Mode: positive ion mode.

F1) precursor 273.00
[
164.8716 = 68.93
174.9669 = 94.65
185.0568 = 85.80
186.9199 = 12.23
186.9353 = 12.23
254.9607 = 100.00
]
Reads as inorganic or metal-containing ion. A better scan would help confirm this. Confidence 0.78. Eluted at 155 s.

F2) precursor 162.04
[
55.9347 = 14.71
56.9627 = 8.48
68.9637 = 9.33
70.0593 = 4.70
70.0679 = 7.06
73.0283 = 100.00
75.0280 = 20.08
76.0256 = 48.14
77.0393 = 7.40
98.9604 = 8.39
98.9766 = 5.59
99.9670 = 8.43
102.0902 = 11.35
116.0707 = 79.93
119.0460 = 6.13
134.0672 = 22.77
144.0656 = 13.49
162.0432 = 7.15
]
By mass alone: 73.0283 C3H5O2+. Formula: undetermined. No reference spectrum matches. Eluted at 156 s.

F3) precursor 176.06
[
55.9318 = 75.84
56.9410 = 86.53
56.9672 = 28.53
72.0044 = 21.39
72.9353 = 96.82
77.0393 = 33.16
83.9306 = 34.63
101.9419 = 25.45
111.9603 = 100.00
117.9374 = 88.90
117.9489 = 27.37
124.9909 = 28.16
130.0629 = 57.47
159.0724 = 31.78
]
Reads as inorganic or metal-containing ion. A better scan would help confirm this. Confidence 0.78. Eluted at 156 s.

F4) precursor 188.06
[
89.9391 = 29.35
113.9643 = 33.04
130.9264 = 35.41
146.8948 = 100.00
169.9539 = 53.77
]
Reads as inorganic or metal-containing ion. A better scan would help confirm this. Confidence 0.78. Eluted at 156 s.

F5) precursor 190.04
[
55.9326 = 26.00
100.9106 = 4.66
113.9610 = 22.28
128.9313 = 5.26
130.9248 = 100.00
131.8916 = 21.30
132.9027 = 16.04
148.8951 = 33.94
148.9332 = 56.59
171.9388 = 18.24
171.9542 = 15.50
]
Reads as inorganic or metal-containing ion. Confidence 0.80. Eluted at 156 s.

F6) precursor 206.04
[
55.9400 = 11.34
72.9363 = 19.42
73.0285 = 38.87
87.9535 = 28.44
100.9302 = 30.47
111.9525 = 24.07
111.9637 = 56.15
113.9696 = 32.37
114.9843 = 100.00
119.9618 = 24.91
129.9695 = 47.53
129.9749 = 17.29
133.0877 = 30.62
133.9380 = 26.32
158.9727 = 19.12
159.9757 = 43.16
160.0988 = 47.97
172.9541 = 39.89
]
Reads as inorganic or metal-containing ion. A better scan would help confirm this. Confidence 0.78. Eluted at 156 s.

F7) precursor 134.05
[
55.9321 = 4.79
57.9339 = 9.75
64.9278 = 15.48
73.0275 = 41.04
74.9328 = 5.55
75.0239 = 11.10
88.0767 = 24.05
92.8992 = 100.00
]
Reads as inorganic or metal-containing ion. A better scan would help confirm this. Confidence 0.78. The spectrum may be mixed. Eluted at 156 s.

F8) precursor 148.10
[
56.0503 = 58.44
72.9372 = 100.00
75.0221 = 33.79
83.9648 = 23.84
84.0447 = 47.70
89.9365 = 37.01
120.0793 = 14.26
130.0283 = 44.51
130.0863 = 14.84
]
Reads as inorganic or metal-containing ion. A better scan would help confirm this. Confidence 0.78. Eluted at 156 s.

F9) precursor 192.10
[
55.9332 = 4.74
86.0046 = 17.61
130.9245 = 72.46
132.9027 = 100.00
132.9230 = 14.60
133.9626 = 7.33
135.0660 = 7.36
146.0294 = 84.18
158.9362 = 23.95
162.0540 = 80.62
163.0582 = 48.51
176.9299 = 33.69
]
Reads as inorganic or metal-containing ion. A better scan would help confirm this. Confidence 0.78. Eluted at 156 s.

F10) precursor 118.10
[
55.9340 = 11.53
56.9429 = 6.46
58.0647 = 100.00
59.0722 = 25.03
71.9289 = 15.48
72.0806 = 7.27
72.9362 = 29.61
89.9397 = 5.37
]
Formula: undetermined. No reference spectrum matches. Eluted at 156 s.

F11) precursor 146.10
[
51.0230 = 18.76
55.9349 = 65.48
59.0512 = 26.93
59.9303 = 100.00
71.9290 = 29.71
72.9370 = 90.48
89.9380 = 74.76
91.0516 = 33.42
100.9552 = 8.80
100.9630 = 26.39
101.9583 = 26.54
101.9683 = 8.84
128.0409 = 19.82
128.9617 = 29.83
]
Reads as inorganic or metal-containing ion. A better scan would help confirm this. Confidence 0.78. Eluted at 157 s.

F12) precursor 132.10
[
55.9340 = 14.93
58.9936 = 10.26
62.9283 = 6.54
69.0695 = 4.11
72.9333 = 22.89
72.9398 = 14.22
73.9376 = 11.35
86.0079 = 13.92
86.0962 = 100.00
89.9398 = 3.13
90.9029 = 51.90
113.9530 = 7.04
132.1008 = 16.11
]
By mass alone: 86.0962 C5H12N+. Commonly read as 86.0962 (leucine or isoleucine immonium), though other structures fit. Formula: undetermined. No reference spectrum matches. Eluted at 157 s.

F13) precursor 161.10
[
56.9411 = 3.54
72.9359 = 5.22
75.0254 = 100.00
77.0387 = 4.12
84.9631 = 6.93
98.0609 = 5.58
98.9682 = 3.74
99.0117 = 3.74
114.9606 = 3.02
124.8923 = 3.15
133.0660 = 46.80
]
Reads as inorganic or metal-containing ion. A better scan would help confirm this. Confidence 0.78. Eluted at 157 s.

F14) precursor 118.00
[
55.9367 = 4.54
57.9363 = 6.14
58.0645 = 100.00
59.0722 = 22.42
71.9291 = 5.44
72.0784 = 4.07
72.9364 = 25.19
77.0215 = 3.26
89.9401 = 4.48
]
Reads as inorganic or metal-containing ion. A better scan would help confirm this. Confidence 0.78. Eluted at 157 s.

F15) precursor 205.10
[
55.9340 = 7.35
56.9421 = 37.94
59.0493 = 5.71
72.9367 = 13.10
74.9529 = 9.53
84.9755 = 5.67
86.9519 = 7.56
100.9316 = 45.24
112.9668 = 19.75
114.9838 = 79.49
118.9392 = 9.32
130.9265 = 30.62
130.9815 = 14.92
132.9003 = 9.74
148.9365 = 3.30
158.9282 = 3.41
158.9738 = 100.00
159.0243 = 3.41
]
Reads as inorganic or metal-containing ion. Confidence 0.80. Eluted at 157 s.

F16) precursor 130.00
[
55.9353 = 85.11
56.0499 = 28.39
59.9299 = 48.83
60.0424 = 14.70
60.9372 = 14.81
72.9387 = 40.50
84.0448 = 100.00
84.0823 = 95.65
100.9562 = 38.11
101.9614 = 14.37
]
Reads as inorganic or metal-containing ion. A better scan would help confirm this. Confidence 0.78. The spectrum may be mixed. Eluted at 157 s.

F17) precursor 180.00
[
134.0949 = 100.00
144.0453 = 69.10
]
Reads as inorganic or metal-containing ion. A better scan would help confirm this. Confidence 0.78. Eluted at 157 s.

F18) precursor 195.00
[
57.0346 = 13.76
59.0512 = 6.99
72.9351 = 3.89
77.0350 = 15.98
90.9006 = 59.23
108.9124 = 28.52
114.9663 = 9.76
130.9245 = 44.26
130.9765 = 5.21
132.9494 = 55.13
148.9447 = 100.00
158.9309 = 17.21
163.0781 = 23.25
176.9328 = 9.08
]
Reads as inorganic or metal-containing ion. A better scan would help confirm this. Confidence 0.78. The spectrum may be mixed. Eluted at 157 s.

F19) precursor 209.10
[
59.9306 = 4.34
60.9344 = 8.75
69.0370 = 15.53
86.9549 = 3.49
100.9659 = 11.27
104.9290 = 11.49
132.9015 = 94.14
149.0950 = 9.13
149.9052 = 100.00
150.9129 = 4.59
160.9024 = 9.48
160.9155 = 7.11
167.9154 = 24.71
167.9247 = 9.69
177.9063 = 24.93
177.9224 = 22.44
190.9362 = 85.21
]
Reads as inorganic or metal-containing ion. Confidence 0.80. Eluted at 158 s.

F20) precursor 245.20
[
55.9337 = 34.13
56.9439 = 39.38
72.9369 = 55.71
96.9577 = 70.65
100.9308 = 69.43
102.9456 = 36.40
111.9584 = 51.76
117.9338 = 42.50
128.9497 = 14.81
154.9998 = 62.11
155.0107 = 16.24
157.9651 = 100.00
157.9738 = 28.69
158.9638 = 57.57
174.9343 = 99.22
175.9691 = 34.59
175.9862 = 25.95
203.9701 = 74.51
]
Reads as inorganic or metal-containing ion. A better scan would help confirm this. Confidence 0.78. Eluted at 158 s.

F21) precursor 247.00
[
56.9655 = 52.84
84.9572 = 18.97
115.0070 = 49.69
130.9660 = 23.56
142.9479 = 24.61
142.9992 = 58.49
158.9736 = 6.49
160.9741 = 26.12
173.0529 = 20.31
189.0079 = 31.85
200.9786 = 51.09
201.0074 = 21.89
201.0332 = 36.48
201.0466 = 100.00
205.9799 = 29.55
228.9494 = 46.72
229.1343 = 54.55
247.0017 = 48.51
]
Reads as inorganic or metal-containing ion. A better scan would help confirm this. Confidence 0.78. Eluted at 158 s.

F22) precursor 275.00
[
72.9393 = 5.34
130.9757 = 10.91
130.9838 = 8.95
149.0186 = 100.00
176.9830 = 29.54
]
Reads as inorganic or metal-containing ion. A better scan would help confirm this. Confidence 0.78. Eluted at 158 s.

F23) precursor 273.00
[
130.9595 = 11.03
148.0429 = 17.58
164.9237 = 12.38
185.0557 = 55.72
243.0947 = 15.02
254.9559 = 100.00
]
Reads as inorganic or metal-containing ion. A better scan would help confirm this. Confidence 0.78. Eluted at 158 s.

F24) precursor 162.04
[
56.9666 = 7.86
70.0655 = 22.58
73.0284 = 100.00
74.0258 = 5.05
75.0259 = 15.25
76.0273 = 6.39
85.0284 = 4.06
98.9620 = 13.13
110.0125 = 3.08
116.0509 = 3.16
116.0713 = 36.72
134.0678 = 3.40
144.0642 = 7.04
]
By mass alone: 73.0284 C3H5O2+. Formula: undetermined. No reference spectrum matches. Eluted at 158 s.

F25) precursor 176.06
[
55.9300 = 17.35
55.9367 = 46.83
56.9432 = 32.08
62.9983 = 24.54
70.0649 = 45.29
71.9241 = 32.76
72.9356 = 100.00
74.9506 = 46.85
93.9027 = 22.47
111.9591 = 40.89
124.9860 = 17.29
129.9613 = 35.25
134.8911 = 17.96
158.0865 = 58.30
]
Reads as inorganic or metal-containing ion. A better scan would help confirm this. Confidence 0.78. Eluted at 158 s.

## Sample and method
Source: Mus musculus
Instrument: ABI Sciex 5600 TripleTOF
Preparation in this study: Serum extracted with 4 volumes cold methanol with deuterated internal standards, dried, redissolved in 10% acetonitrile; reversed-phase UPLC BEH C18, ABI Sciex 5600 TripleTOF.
This injection: treatment: none (chow diet); material: serum; genotype: wild type; chromatography: Reversed phase; ACQUITY UPLC BEH C18 (100 x 2.1mm,1.7um)
Data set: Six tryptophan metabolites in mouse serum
